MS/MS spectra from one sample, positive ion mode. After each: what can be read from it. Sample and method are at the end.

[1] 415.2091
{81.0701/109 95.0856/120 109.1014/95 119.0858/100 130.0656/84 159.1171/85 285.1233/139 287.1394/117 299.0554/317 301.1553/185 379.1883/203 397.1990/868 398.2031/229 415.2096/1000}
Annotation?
Tentative composition C22H32NaO6+. Estimated probability 0.55. Eluted at 4.5 min.
Annotated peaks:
m/z 415.2096 precursor
m/z 397.1990 C22H30NaO5+ (loss of H2O)
m/z 159.1171 C12H15+
m/z 119.0858 C9H11+
m/z 109.1014 C8H13+
m/z 95.0856 C7H11+
m/z 81.0701 C6H9+

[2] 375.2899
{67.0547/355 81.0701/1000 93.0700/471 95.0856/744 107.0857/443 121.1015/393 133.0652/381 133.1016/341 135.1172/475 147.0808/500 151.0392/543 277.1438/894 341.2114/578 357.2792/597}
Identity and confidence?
Likely formula C24H38O3 ([M+H]+, ion C24H39O3+). Estimated probability 0.88. Eluted at 4.3 min.
Annotated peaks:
m/z 357.2792 C24H37O2+ (loss of H2O)
m/z 151.0392 C8H7O3+
m/z 147.0808 C10H11O+
m/z 135.1172 C10H15+
m/z 133.1016 C10H13+
m/z 133.0652 C9H9O+
m/z 121.1015 C9H13+
m/z 107.0857 C8H11+
m/z 95.0856 C7H11+
m/z 93.0700 C7H9+
m/z 81.0701 C6H9+
m/z 67.0547 C5H7+
Chance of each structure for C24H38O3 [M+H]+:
30% Ginkgolic acid ii, CCCCCCC=CCCCCCCCCCc1cccc(O)c1C(=O)O
70% not listed

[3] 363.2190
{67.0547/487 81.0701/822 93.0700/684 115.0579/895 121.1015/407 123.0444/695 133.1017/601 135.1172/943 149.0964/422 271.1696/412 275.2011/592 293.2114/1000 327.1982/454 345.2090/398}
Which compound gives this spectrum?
Neutral losses: H2O to 345.2090, 2 H2O to 327.1982. Small ions: 149.0964 C10H13O+, 135.1172 C10H15+, 133.1017 C10H13+, 123.0444 C7H7O2+, 121.1015 C9H13+, 93.0700 C7H9+, 81.0701 C6H9+, 67.0547 C5H7+. Eluted at 3.8 min.

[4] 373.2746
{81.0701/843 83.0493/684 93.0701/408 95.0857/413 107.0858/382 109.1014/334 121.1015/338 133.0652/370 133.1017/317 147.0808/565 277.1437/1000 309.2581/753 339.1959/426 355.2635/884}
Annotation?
Tentative composition C24H37O3+. Likely class: Steroids and steroid derivatives. Estimated probability 0.76. Eluted at 4.2 min.
Annotated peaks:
m/z 355.2635 C24H35O2+ (loss of H2O)
m/z 309.2581 C23H33+ (loss of CH2O2 + H2O)
m/z 147.0808 C10H11O+
m/z 133.1017 C10H13+
m/z 133.0652 C9H9O+
m/z 121.1015 C9H13+
m/z 109.1014 C8H13+
m/z 107.0858 C8H11+
m/z 95.0857 C7H11+
m/z 93.0701 C7H9+
m/z 83.0493 C5H7O+
m/z 81.0701 C6H9+

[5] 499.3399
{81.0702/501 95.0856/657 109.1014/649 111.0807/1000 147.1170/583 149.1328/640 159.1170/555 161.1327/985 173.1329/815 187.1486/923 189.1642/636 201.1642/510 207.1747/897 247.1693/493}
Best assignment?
Likely formula C31H46O5 ([M+H]+, ion C31H47O5+). Estimated probability 0.84. Eluted at 4.8 min.
Annotated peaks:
m/z 247.1693 C16H23O2+
m/z 207.1747 C14H23O+
m/z 201.1642 C15H21+
m/z 189.1642 C14H21+
m/z 187.1486 C14H19+
m/z 173.1329 C13H17+
m/z 161.1327 C12H17+
m/z 159.1170 C12H15+
m/z 149.1328 C11H17+
m/z 147.1170 C11H15+
m/z 111.0807 C7H11O+
m/z 109.1014 C8H13+
m/z 95.0856 C7H11+
m/z 81.0702 C6H9+

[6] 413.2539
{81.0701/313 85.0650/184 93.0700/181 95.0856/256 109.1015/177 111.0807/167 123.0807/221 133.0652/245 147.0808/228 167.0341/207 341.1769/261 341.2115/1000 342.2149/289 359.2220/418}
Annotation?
Tentative composition C22H37O7+. Estimated probability 0.53. Eluted at 4.0 min.
Annotated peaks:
m/z 359.2220 C22H31O4+ (loss of 3 H2O)
m/z 341.2115 C22H29O3+ (loss of H8O4)
m/z 167.0341 C8H7O4+
m/z 147.0808 C10H11O+
m/z 133.0652 C9H9O+
m/z 123.0807 C8H11O+
m/z 111.0807 C7H11O+
m/z 109.1015 C8H13+
m/z 95.0856 C7H11+
m/z 93.0700 C7H9+
m/z 85.0650 C5H9O+
m/z 81.0701 C6H9+

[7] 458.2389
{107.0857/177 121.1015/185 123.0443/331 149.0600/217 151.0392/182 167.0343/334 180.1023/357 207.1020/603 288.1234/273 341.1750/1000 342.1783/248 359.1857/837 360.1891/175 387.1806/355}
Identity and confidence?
Formula candidates: C22H36NO9+ (score 0.69, explains 86%). If right, neutral C22H32O9, [M+NH4]+. Assuming C22H36NO9+: peaks explained: 387.1806 C22H27O6+, 359.1857 C21H27O5+, 341.1750 C21H25O4+, 207.1020 C12H15O3+, 180.1023 C10H14NO2+, 167.0343 C8H7O4+, 151.0392 C8H7O3+, 149.0600 C9H9O2+, 123.0443 C7H7O2+, 121.1015 C9H13+, 107.0857 C8H11+. Eluted at 3.6 min.

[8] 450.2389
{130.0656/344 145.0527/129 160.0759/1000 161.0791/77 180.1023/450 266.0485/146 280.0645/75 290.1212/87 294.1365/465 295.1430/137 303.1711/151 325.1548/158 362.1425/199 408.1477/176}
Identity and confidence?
Small ions: 130.0656 C9H8N+. Commonly read as 130.0656 (indole methylene), though other structures fit. Formula candidates: C26H32N3O4+ (score 0.49, explains 67%). Eluted at 4.5 min.

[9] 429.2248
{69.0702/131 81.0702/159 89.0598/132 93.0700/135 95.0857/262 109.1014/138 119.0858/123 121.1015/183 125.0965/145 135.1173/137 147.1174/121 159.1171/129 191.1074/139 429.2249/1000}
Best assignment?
Small ions: 159.1171 C12H15+, 147.1174 C11H15+, 135.1173 C10H15+, 125.0965 C8H13O+, 121.1015 C9H13+, 119.0858 C9H11+, 109.1014 C8H13+, 95.0857 C7H11+, 93.0700 C7H9+, 89.0598 C4H9O2+, 81.0702 C6H9+, 69.0702 C5H9+. Commonly read as 89.0598 (polyethylene glycol unit), though other structures fit. Eluted at 4.4 min.

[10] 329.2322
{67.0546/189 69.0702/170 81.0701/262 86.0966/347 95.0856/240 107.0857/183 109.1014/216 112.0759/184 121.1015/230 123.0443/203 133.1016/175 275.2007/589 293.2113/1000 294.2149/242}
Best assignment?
Neutral losses: 2 H2O to 293.2113, 3 H2O to 275.2007. Small ions: 123.0443 C7H7O2+, 121.1015 C9H13+, 112.0759 C6H10NO+, 109.1014 C8H13+, 107.0857 C8H11+, 95.0856 C7H11+, 86.0966 C5H12N+, 81.0701 C6H9+, 69.0702 C5H9+, 67.0546 C5H7+. Commonly read as 86.0966 (leucine or isoleucine immonium), though other structures fit. Eluted at 4.5 min.

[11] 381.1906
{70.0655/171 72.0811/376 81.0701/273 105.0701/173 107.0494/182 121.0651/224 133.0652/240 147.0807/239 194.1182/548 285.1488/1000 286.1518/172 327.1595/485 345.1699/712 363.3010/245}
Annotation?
Neutral losses: 2 H2O to 345.1699, 3 H2O to 327.1595. Small ions: 121.0651 C8H9O+, 107.0494 C7H7O+, 105.0701 C8H9+, 81.0701 C6H9+, 72.0811 C4H10N+, 70.0655 C4H8N+. Commonly read as 70.0655 (proline immonium), though other structures fit. Eluted at 4.0 min.

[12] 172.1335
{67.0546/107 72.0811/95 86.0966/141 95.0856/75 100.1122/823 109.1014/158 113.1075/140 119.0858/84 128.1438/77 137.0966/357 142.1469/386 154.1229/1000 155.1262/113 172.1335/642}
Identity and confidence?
Likely gabapentin, NCC1(CC(=O)O)CCCCC1 or a close isomer (C9H17NO2, [M+H]+). Estimated probability 0.89. Eluted at 4.1 min.
Annotated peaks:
m/z 172.1335 precursor
m/z 154.1229 C9H16NO+ (loss of H2O)
m/z 137.0966 C9H13O+ (loss of H2O + NH3)
m/z 128.1438 C8H18N+ (loss of CO2)
m/z 119.0858 C9H11+ (loss of 2 H2O + NH3)
m/z 109.1014 C8H13+ (loss of CH5NO2)
m/z 100.1122 C6H14N+ (loss of C3H4O2)
m/z 95.0856 C7H11+ (loss of C2H7NO2)
m/z 86.0966 C5H12N+ (loss of C4H6O2)
m/z 72.0811 C4H10N+ (loss of C5H8O2)
m/z 67.0546 C5H7+ (loss of C4H11NO2)
Chance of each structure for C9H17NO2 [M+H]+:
46% gabapentin, NCC1(CC(=O)O)CCCCC1
54% not listed

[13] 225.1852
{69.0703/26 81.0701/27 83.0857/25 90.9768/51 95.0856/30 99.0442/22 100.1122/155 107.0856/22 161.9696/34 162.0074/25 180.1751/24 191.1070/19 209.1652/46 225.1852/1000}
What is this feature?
Tentative composition C14H25O2+. Eluted at 4.7 min.

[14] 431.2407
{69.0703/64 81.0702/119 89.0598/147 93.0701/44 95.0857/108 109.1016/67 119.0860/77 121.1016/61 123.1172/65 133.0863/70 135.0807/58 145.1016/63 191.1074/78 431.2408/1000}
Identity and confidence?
Tentative composition C23H36NaO6+. Estimated probability 0.53. Eluted at 4.5 min.
Annotated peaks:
m/z 431.2408 precursor
m/z 191.1074 C12H15O2+
m/z 145.1016 C11H13+
m/z 135.0807 C9H11O+
m/z 123.1172 C9H15+
m/z 121.1016 C9H13+
m/z 119.0860 C9H11+
m/z 109.1016 C8H13+
m/z 95.0857 C7H11+
m/z 93.0701 C7H9+
m/z 81.0702 C6H9+
m/z 69.0703 C5H9+

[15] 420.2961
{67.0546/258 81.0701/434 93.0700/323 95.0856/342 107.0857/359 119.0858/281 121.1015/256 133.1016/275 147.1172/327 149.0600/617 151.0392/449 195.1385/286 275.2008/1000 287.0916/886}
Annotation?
A weak lead: MG 18:2;O3, C21H38O7, [M+NH4]+. Estimated probability 0.68. Eluted at 3.7 min.
Annotated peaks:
m/z 275.2008 C18H27O2+ (loss of C3H15NO5)
m/z 195.1385 C12H19O2+
m/z 151.0392 C8H7O3+
m/z 149.0600 C9H9O2+
m/z 147.1172 C11H15+
m/z 133.1016 C10H13+
m/z 121.1015 C9H13+
m/z 119.0858 C9H11+
m/z 107.0857 C8H11+
m/z 95.0856 C7H11+
m/z 93.0700 C7H9+
m/z 81.0701 C6H9+
m/z 67.0546 C5H7+

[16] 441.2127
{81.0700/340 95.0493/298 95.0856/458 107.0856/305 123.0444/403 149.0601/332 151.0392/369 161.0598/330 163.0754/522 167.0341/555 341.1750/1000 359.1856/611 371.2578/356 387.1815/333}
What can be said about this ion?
Neutral losses: 3 H2O to 387.1815. Small ions: 123.0444 C7H7O2+, 107.0856 C8H11+, 95.0856 C7H11+, 95.0493 C6H7O+, 81.0700 C6H9+. Eluted at 3.5 min.

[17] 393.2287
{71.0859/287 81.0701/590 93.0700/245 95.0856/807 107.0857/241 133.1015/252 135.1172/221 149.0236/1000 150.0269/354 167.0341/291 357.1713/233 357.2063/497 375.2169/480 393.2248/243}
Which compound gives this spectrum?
Formula candidates: C22H33O6+ (score 0.74, explains 90%). Assuming C22H33O6+: peaks explained: 375.2169 C22H31O5+, 357.2063 C22H29O4+, 167.0341 C8H7O4+, 149.0236 C8H5O3+, 135.1172 C10H15+, 133.1015 C10H13+, 107.0857 C8H11+, 95.0856 C7H11+, 93.0700 C7H9+, 81.0701 C6H9+, 71.0859 C5H11+. Eluted at 4.0 min.

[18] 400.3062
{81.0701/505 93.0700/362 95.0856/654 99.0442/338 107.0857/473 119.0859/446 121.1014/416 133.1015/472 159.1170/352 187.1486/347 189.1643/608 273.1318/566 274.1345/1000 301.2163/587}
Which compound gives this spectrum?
Composition C22H42NO5+; not identified further. Estimated probability 0.95. Eluted at 3.7 min.
Annotated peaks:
m/z 301.2163 C20H29O2+ (loss of C2H13NO3)
m/z 189.1643 C14H21+
m/z 187.1486 C14H19+
m/z 159.1170 C12H15+
m/z 133.1015 C10H13+
m/z 121.1014 C9H13+
m/z 119.0859 C9H11+
m/z 107.0857 C8H11+
m/z 99.0442 C5H7O2+
m/z 95.0856 C7H11+
m/z 93.0700 C7H9+
m/z 81.0701 C6H9+

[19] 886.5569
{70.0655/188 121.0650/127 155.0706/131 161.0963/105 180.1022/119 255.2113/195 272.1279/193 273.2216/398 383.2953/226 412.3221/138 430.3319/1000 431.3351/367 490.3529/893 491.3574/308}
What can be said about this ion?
Small ions: 155.0706 C8H11O3+, 121.0650 C8H9O+, 70.0655 C4H8N+. Commonly read as 70.0655 (proline immonium), though other structures fit. Eluted at 3.7 min.

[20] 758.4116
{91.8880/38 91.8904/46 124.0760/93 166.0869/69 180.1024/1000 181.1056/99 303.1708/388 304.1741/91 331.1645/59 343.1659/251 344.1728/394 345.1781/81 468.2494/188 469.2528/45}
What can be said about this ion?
Small ions: 166.0869 C9H12NO2+, 124.0760 C7H10NO+. Eluted at 4.3 min.

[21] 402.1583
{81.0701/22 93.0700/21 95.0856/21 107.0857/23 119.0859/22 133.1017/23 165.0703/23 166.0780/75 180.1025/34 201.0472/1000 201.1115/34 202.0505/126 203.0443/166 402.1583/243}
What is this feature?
Likely formula C21H24ClN3O3 ([M+H]+, ion C21H25ClN3O3+). Estimated probability 0.76. Eluted at 3.8 min.
Annotated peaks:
m/z 402.1583 precursor
m/z 201.0472 C13H10Cl+
Chance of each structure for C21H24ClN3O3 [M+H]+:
9% O=C(O)CNC(=O)CN1CCN(C(c2ccccc2)c2ccc(Cl)cc2)CC1 (in silico)
4% O=C(O)NCC(=O)N1CCCN(C(c2ccccc2)c2ccc(Cl)cc2)CC1
87% not listed

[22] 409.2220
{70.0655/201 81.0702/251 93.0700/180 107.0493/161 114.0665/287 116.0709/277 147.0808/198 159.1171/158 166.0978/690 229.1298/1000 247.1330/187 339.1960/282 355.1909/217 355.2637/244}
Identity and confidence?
Neutral losses: 3 H2O to 355.1909. Small ions: 166.0978 C8H12N3O+, 159.1171 C12H15+, 116.0709 C5H10NO2+, 114.0665 C4H8N3O+, 107.0493 C7H7O+, 93.0700 C7H9+, 81.0702 C6H9+, 70.0655 C4H8N+. Commonly read as 70.0655 (proline immonium), though other structures fit. Eluted at 4.1 min.

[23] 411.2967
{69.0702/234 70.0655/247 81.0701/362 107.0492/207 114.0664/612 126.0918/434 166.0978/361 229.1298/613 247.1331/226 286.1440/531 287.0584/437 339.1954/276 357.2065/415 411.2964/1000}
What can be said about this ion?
Small ions: 166.0978 C8H12N3O+, 126.0918 C7H12NO+, 114.0664 C4H8N3O+, 107.0492 C7H7O+, 81.0701 C6H9+, 70.0655 C4H8N+, 69.0702 C5H9+. Commonly read as 70.0655 (proline immonium), though other structures fit. Eluted at 4.2 min.

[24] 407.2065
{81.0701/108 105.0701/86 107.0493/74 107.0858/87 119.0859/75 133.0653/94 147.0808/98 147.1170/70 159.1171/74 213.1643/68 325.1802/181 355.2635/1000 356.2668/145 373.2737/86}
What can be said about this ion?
Tentative composition C22H31O7+. Much of the strong signal is not assigned to this ion. Eluted at 3.9 min.

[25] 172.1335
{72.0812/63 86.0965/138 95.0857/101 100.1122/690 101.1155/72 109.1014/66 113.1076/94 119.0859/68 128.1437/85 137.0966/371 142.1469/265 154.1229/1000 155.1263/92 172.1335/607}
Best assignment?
Likely gabapentin, NCC1(CC(=O)O)CCCCC1 or a close isomer (C9H17NO2, [M+H]+). Estimated probability 0.89. Eluted at 4.6 min.
Annotated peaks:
m/z 172.1335 precursor
m/z 154.1229 C9H16NO+ (loss of H2O)
m/z 137.0966 C9H13O+ (loss of H2O + NH3)
m/z 128.1437 C8H18N+ (loss of CO2)
m/z 119.0859 C9H11+ (loss of 2 H2O + NH3)
m/z 109.1014 C8H13+ (loss of CH5NO2)
m/z 100.1122 C6H14N+ (loss of C3H4O2)
m/z 95.0857 C7H11+ (loss of C2H7NO2)
m/z 86.0965 C5H12N+ (loss of C4H6O2)
m/z 72.0812 C4H10N+ (loss of C5H8O2)
Chance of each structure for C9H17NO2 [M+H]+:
45% gabapentin, NCC1(CC(=O)O)CCCCC1
55% not listed

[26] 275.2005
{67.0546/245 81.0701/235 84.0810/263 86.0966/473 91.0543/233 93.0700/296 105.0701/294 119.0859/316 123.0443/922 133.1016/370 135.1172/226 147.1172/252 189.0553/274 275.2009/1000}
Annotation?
Small ions: 147.1172 C11H15+, 135.1172 C10H15+, 133.1016 C10H13+, 123.0443 C7H7O2+, 119.0859 C9H11+, 105.0701 C8H9+, 93.0700 C7H9+, 91.0543 C7H7+, 86.0966 C5H12N+, 84.0810 C5H10N+, 81.0701 C6H9+, 67.0546 C5H7+. Commonly read as 91.0543 (benzyl or tropylium), 86.0966 (leucine or isoleucine immonium), 84.0810 (lysine or pipecolate immonium), though other structures fit. Eluted at 3.8 min.

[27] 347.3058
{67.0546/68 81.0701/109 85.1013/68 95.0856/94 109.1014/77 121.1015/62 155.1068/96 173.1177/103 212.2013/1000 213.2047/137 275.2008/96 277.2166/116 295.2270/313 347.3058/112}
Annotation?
Tentative composition C22H39N2O+. Estimated probability 0.51. Eluted at 4.1 min.
Annotated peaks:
m/z 347.3058 precursor
m/z 212.2013 C13H26NO+ (loss of C9H13N)
m/z 121.1015 C9H13+
m/z 109.1014 C8H13+
m/z 95.0856 C7H11+
m/z 85.1013 C6H13+
m/z 81.0701 C6H9+
m/z 67.0546 C5H7+

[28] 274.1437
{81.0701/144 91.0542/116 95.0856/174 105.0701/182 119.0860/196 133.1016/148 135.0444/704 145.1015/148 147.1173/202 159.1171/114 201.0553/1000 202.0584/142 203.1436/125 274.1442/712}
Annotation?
Tentative composition C16H20NO3+. A better scan would help confirm this. Estimated probability 0.90. Eluted at 4.5 min.
Annotated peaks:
m/z 274.1442 precursor
m/z 203.1436 C14H19O+ (loss of C2HNO2)
m/z 201.0553 C12H9O3+ (loss of C4H11N)
m/z 159.1171 C12H15+ (loss of C4H5NO3)
m/z 147.1173 C11H15+ (loss of C5H5NO3)
m/z 145.1015 C11H13+ (loss of C5H7NO3)
m/z 135.0444 C8H7O2+ (loss of C8H13NO)
m/z 133.1016 C10H13+ (loss of C6H7NO3)
m/z 119.0860 C9H11+ (loss of C7H9NO3)
m/z 105.0701 C8H9+ (loss of C8H11NO3)
m/z 95.0856 C7H11+ (loss of C9H9NO3)
m/z 91.0542 C7H7+ (loss of C9H13NO3)
m/z 81.0701 C6H9+ (loss of C10H11NO3)

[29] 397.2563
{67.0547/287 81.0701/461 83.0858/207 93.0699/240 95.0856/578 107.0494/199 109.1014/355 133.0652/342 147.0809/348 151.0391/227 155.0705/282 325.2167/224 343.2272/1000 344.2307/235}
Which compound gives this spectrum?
Small ions: 155.0705 C8H11O3+, 109.1014 C8H13+, 107.0494 C7H7O+, 95.0856 C7H11+, 93.0699 C7H9+, 83.0858 C6H11+, 81.0701 C6H9+, 67.0547 C5H7+. Eluted at 4.4 min.

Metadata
Sample origin: Homo sapiens
MS platform: Q Exactive
Study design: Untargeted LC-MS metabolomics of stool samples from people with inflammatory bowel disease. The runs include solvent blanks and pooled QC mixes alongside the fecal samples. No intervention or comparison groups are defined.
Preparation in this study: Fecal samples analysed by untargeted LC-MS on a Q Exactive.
Clinical group: inflammatory bowel disease
Material: feces
Project: IBD Stool Samples Metabolomics
MassIVE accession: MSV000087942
